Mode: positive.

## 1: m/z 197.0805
+++ 50-100%: 137.059 [C8H9O2+ loss of C2H4O2]; 179.069 [C10H11O3+ loss of H2O]
++ 15-50%: 180.072; 197.078 [precursor]
+ 0-15%: 173.984; 138.060; 179.097; 113.961; 108.060; 155.974; 179.144; 107.083; 174.972
Ion C10H13O4+, likely [M+H]+ of C10H12O4; structure open. A better scan would help confirm this. RT = 119 s.
Ranked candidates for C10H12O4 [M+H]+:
Xanthoxylin, COc1cc(O)c(C(C)=O)c(OC)c1 0.12
4-acetyl-3,5-dihydroxy-6,6-dimethylcyclohexa-2,4-dien-1-one, CC(=O)C1=C(O)C(C)(C)C(=O)C=C1O 0.05
2-acetyl-2,3,4,5-tetrahydrooxonine-6,9-dione, CC(=O)C1CCCC(=O)C=CC(=O)O1 0.04
something else 0.79

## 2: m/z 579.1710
+++ 50-100%: 271.061 [C15H11O5+]; 433.113 [C21H21O10+]
++ 15-50%: 579.168 [precursor]; 272.064
+ 0-15%: 434.113; 181.117; 529.600; 477.528; 549.277; 565.571; 376.436; 507.820
Ion C27H31O14+, likely [M+H]+ of C27H30O14; structure open. A better scan would help confirm this. RT = 159 s

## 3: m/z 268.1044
+++ 50-100%: 136.062 [C5H6N5+]
++ 15-50%: 268.107
+ 0-15%: 187.099; 230.923; 116.987; 207.061; 144.960; 135.923; 136.146; 137.867
Ion C10H14N5O4+, likely [M+H]+ of C10H13N5O4; structure open. A better scan would help confirm this. RT = 24 s.
Ranked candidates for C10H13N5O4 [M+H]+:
Adenosine, Nc1ncnc2c1ncn2C1OC(CO)C(O)C1O 0.27
something else 0.73

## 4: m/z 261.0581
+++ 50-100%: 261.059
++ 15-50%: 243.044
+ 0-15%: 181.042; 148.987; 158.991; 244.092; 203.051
Best ion formula, uncertain: C8H14NaO8+. A better scan would help confirm this. RT = 20 s

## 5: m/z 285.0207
+++ 50-100%: 156.011 [C6H6NO2S+]; 285.021 [precursor]
++ 15-50%: 108.043 [C6H6NO+]; 92.048
+ 0-15%: 157.015; 158.011 [C5H5ClN3O+]; 266.860; 251.201; 260.877; 223.091; 101.032; 110.048; 274.079; 188.060; 119.052; 222.974; 265.950; 156.997; 199.070; 225.986; 253.032; 281.034; 99.988; 130.017 [C4H5ClN3+]; 239.891; 105.032; 177.052; 214.999
[M+H]+ of C10H9ClN4O2S; best candidate, uncertain: Sulfaclozine, Nc1ccc(S(=O)(=O)Nc2cncc(Cl)n2)cc1. A better scan would help confirm this. RT = 137 s.
Ranked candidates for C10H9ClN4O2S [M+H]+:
Sulfaclozine, Nc1ccc(S(=O)(=O)Nc2cncc(Cl)n2)cc1 0.52
Sulfachloropyridazine, Nc1ccc(S(=O)(=O)Nc2ccc(Cl)nn2)cc1 0.33
something else 0.15

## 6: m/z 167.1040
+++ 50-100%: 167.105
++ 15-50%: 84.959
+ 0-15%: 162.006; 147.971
Best ion formula, uncertain: C6H11N6+. RT = 133 s

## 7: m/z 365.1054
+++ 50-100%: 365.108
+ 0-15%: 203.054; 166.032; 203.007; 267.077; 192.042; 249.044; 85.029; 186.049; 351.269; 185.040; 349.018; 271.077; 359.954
Ion C12H22NaO11+, likely [M+Na]+ of C12H22O11; structure open. RT = 20 s

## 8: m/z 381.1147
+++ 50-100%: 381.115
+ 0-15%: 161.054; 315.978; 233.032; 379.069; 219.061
Best ion formula, uncertain: C16H22NaO9+. A better scan would help confirm this. RT = 118 s

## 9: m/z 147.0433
+++ 50-100%: 147.043 [precursor]
++ 15-50%: 119.049 [C8H7O+ loss of CO]
+ 0-15%: 128.952; 116.003
Best ion formula, uncertain: C9H7O2+. RT = 93 s

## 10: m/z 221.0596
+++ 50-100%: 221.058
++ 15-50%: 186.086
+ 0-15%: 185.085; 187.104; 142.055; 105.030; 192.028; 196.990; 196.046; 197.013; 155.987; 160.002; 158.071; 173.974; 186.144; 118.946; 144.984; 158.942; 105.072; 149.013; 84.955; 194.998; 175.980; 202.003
Ion formula C10H10ClN4+; adduct and structure open. A better scan would help confirm this. RT = 77 s

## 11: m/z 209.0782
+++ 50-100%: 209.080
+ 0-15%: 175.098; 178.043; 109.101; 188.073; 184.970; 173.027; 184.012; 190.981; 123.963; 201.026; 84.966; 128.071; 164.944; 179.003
Best ion formula, uncertain: C9H14NaO4+. Another ion of the same compound would help confirm this. RT = 153 s

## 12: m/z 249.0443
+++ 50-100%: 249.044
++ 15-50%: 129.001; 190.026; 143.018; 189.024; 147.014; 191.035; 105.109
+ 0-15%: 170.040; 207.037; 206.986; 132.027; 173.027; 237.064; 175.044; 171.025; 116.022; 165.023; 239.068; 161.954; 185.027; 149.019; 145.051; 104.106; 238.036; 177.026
Losses from the precursor: C2H4O2 to 189.024, CH2O2 + H2O to 185.027, C2H2O3 to 175.044. Formula: undetermined. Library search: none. RT = 16 s

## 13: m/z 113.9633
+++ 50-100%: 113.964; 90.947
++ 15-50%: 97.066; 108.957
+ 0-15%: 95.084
Reads as inorganic or metal-containing ion. A better scan would help confirm this. RT = 90 s

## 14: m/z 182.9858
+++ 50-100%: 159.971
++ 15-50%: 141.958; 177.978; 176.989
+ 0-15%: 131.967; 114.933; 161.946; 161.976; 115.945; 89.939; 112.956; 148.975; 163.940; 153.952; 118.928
Reads as inorganic or metal-containing ion. RT = 23 s

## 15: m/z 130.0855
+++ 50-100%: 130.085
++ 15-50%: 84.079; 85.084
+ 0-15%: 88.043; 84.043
Ion formula C6H12NO2+; adduct and structure open. A better scan would help confirm this. RT = 18 s

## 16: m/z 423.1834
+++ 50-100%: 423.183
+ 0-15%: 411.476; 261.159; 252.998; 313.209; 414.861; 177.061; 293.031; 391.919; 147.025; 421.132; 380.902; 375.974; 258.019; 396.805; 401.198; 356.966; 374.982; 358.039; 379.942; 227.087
Ion formula C16H32NaO11+; adduct and structure open. Another ion of the same compound would help confirm this. RT = 80 s

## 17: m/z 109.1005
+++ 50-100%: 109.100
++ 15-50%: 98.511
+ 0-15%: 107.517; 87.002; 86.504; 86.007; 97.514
Best ion formula, uncertain: C8H13+. A better scan would help confirm this. RT = 134 s

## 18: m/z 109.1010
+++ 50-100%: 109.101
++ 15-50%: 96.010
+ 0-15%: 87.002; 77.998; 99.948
Best ion formula, uncertain: C8H13+. A better scan would help confirm this. RT = 135 s

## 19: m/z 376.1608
+++ 50-100%: 197.082 [C10H13O4+]
++ 15-50%: 179.069 [C10H11O3+]; 137.060 [C8H9O2+]; 253.034; 328.059
+ 0-15%: 81.033 [C5H5O+]; 180.040; 193.038; 198.081; 117.054 [C5H9O3+]; 281.754; 266.997; 219.023; 271.052
Ion C16H26NO9+, likely [M+NH4]+ of C16H22O9; structure open. RT = 119 s

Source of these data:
Sample origin: Citrus medica
Instrument: maXis 4G
Study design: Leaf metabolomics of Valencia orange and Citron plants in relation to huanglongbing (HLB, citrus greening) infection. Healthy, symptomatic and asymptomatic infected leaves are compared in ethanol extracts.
Extract: ethanol
Strain: Citron
Material: leaf
Dataset: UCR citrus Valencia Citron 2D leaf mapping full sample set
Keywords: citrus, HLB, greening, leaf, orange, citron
